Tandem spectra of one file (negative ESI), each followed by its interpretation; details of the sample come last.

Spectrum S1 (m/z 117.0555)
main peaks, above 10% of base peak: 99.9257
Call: Ion formula C5H9O3-; adduct and structure open. This ion alone may not settle the call. The spectrum may be mixed. It comes off at 1380 s. Energy setting: 40.

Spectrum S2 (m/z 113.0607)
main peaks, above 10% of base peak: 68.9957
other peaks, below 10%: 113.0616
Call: Ion C6H9O2-, likely [M-H]- of C6H10O2; structure open. Some main peaks are unassigned, so the spectrum may be mixed. The spectrum may be mixed. It comes off at 1376 s. Energy setting: 40.

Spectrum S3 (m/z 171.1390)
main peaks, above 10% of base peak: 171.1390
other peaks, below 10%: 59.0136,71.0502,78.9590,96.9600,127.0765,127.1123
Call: Ion C10H19O2-, likely [M-H]- of C10H20O2; structure open. (p = 0.99). It comes off at 1379 s. Energy setting: 40.
Peak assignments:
  59.0136 C2H3O2-
  71.0502 C4H7O-
  127.0765 C7H11O2- (loss of C3H8)
  127.1123 C8H15O- (loss of C2H4O)
  171.1390 C10H19O2- (precursor)

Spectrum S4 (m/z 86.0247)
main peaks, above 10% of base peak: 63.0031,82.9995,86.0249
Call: Ion formula C3H4NO2-; adduct and structure open. This ion alone may not settle the call. The spectrum may be mixed. It comes off at 1375 s. Energy setting: 40.

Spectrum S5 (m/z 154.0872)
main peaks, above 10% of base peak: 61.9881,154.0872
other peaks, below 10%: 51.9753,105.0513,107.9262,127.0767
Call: Best ion formula, uncertain: C8H12NO2-. It comes off at 1378 s. Energy setting: 40.

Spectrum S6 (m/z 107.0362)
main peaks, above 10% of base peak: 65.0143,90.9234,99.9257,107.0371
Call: Ion C4H3N4-, likely [M-H]- of C4H4N4; structure open. (p = 0.86) The spectrum may be mixed. It comes off at 1381 s. Energy setting: 40.
Peak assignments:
  65.0143 C3HN2- (loss of CH2N2)
  107.0371 C4H3N4- (precursor)

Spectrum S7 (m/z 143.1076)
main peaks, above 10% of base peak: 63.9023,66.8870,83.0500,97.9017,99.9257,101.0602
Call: Ion C8H15O2-, likely [M-H]- of C8H16O2; structure open. Some main peaks are unassigned, so the spectrum may be mixed. It comes off at 1378 s. Energy setting: 40.

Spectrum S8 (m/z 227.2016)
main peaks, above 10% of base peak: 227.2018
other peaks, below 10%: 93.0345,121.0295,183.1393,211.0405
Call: Ion C14H27O2-, likely [M-H]- of C14H28O2; structure open. It comes off at 1376 s. Energy setting: 40.

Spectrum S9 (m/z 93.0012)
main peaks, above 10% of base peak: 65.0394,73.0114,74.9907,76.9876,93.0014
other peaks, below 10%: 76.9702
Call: Best ion formula, uncertain: C2H5O2S-. This ion alone may not settle the call. The spectrum may be mixed. It comes off at 1379 s. Energy setting: 40.

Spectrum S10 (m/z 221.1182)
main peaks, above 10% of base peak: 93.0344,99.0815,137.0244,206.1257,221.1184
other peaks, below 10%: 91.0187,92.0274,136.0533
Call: [M-H]- of C13H18O3; a weak lead is Hexyl salicylate, CCCCCCOC(=O)c1ccccc1O or something close to it. (p = 0.51) The spectrum may be mixed. It comes off at 1375 s. Energy setting: 40.
Peak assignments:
  93.0344 C6H5O-
  99.0815 C6H11O-
  137.0244 C7H5O3- (loss of C6H12)
  221.1184 C13H17O3- (precursor)
Possible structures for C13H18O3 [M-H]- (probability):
  0.41 Hexyl salicylate, CCCCCCOC(=O)c1ccccc1O
  0.59 none of these

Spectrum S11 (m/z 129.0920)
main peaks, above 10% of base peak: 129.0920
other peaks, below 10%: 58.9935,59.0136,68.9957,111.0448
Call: Ion C7H13O2-, likely [M-H]- of C7H14O2; structure open. It comes off at 1375 s. Energy setting: 40.

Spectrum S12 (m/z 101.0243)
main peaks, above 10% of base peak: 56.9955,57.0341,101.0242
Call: Ion formula C4H5O3-; adduct and structure open. Possibly formed in the source. The spectrum may be mixed. It comes off at 1379 s. Energy setting: 40.

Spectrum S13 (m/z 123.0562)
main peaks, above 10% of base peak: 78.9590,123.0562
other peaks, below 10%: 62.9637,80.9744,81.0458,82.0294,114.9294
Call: Ion C6H7N2O-, likely [M-H]- of C6H8N2O; structure open. The spectrum may be mixed. It comes off at 1379 s. Energy setting: 40.

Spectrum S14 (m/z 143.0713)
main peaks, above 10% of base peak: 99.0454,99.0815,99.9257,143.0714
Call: Ion formula C7H11O3-; adduct and structure open. The spectrum may be mixed. It comes off at 1375 s. Energy setting: 40.

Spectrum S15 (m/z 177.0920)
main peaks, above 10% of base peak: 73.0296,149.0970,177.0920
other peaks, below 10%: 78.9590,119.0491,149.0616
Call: Ion C11H13O2-, likely [M-H]- of C11H14O2; structure open. (p = 0.78). It comes off at 1378 s. Energy setting: 40.
Peak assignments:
  73.0296 C3H5O2-
  149.0616 C9H9O2- (loss of C2H4)
  149.0970 C10H13O- (loss of CO)
  177.0920 C11H13O2- (precursor)

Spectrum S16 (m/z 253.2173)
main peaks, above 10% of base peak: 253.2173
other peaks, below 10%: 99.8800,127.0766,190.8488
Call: Ion C16H29O2-, likely [M-H]- of C16H30O2; structure open. It comes off at 1375 s. Energy setting: 40.

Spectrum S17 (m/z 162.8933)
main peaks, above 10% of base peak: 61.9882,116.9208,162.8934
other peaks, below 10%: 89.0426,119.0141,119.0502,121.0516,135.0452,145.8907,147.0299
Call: No confident match or formula. The spectrum may be mixed. It comes off at 1379 s. Energy setting: 40.

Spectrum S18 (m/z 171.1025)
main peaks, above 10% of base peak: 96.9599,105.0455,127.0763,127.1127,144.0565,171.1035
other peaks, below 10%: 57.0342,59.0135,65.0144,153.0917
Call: Best ion formula, uncertain: C9H15O3-. The spectrum may be mixed. It comes off at 1380 s. Energy setting: 40.

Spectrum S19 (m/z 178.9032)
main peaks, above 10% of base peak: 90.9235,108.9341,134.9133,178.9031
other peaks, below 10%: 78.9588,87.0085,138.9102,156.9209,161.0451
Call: Reads as inorganic or metal-containing ion. (p = 0.80). It comes off at 1377 s. Energy setting: 40.

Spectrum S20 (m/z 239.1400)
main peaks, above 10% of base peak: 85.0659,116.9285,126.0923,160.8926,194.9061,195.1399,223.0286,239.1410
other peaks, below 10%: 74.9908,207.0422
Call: Unassigned. The spectrum may be mixed. It comes off at 1379 s. Energy setting: 40.

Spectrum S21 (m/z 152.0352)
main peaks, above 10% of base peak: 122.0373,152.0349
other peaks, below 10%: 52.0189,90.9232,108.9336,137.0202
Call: Ion formula C7H6NO3-; adduct and structure open. This scan alone may not settle the call. It comes off at 1380 s. Energy setting: 40.

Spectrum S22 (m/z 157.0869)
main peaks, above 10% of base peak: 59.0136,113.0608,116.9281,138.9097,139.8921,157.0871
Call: Ion C8H13O3-, likely [M-H]- of C8H14O3; structure open. The spectrum may be mixed. It comes off at 1379 s. Energy setting: 40.

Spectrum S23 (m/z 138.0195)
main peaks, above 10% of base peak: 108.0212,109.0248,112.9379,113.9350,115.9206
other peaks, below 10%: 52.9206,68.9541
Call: Ion C6H4NO3-, likely [M-H]- of C6H5NO3; structure open. Some main peaks are unassigned, so the spectrum may be mixed. It comes off at 1380 s. Energy setting: 40.

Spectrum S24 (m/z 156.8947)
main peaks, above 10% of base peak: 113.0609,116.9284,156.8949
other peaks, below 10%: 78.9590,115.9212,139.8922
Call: Reads as inorganic or metal-containing ion. (p = 0.80) The spectrum may be mixed. It comes off at 1374 s. Energy setting: 40.

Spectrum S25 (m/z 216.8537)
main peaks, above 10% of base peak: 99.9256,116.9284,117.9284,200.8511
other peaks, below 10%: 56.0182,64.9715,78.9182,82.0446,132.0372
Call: Reads as inorganic or metal-containing ion. (p = 0.80). It comes off at 1375 s. Energy setting: 40.

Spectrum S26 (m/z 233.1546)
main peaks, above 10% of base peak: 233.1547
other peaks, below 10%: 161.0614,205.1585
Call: Ion formula C15H21O2-; adduct and structure open. This scan alone may not settle the call. It comes off at 1380 s. Energy setting: 40.

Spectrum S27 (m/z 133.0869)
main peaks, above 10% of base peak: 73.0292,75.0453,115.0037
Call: Ion C6H13O3-, likely [M-H]- of C6H14O3; structure open. (p = 0.73). It comes off at 1376 s. Energy setting: 40.
Peak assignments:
  73.0292 C3H5O2- (loss of C3H8O)
  75.0453 C3H7O2- (loss of C3H6O)

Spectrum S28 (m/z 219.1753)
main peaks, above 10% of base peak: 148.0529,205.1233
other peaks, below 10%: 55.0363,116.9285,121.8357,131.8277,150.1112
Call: Best ion formula, uncertain: C15H23O-. Some main peaks are unassigned, so the spectrum may be mixed. It comes off at 1379 s. Energy setting: 40.

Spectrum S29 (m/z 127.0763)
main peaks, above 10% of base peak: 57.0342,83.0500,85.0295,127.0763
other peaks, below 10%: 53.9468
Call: Ion C7H11O2-, likely [M-H]- of C7H12O2; structure open. (p = 0.90) The spectrum may be mixed. It comes off at 1382 s. Energy setting: 40.
Peak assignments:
  57.0342 C3H5O- (loss of C4H6O)
  83.0500 C5H7O- (loss of C2H4O)
  85.0295 C4H5O2- (loss of C3H6)
  127.0763 C7H11O2- (precursor)
Possible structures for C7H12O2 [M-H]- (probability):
  0.04 2-heptenoic acid, CCCCC=CC(=O)O
  0.04 Cyclohexanecarboxylic acid, O=C(O)C1CCCCC1
  0.03 2,3-heptanedione, CCCCC(=O)C(C)=O
  0.89 none of these

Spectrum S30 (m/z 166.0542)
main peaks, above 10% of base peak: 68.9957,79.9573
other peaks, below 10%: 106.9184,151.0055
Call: Best ion formula, uncertain: C5H12NO3S-. This scan alone may not settle the call. Some main peaks are unassigned, so the spectrum may be mixed. It comes off at 1378 s. Energy setting: 40.

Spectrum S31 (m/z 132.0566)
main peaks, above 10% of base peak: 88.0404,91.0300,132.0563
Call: Best ion formula, uncertain: C7H6N3-. It comes off at 1382 s. Energy setting: 40.

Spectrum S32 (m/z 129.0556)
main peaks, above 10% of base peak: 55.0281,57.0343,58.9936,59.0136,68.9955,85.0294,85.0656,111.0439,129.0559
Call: Best ion formula, uncertain: C6H9O3-. (p = 0.77) The spectrum may be mixed. It comes off at 1382 s. Energy setting: 40.
Peak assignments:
  57.0343 C3H5O- (loss of C3H4O2)
  59.0136 C2H3O2- (loss of C4H6O)
  85.0294 C4H5O2- (loss of C2H4O)
  85.0656 C5H9O- (loss of CO2)
  129.0559 C6H9O3- (precursor)

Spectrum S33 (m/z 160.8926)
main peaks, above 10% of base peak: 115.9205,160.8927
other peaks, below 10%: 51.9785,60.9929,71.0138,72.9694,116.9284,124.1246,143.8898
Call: Reads as inorganic or metal-containing ion. (p = 0.80). It comes off at 1381 s. Energy setting: 40.

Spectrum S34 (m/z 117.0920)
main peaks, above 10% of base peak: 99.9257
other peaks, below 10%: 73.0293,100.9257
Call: Best ion formula, uncertain: C6H13O2-. The spectrum may be mixed. It comes off at 1375 s. Energy setting: 40.

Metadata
Acquired on: Thermo Q Exactive HF-X Orbitrap
Method: data-dependent MS/MS, negative mode
Run type: pooled QC
Sample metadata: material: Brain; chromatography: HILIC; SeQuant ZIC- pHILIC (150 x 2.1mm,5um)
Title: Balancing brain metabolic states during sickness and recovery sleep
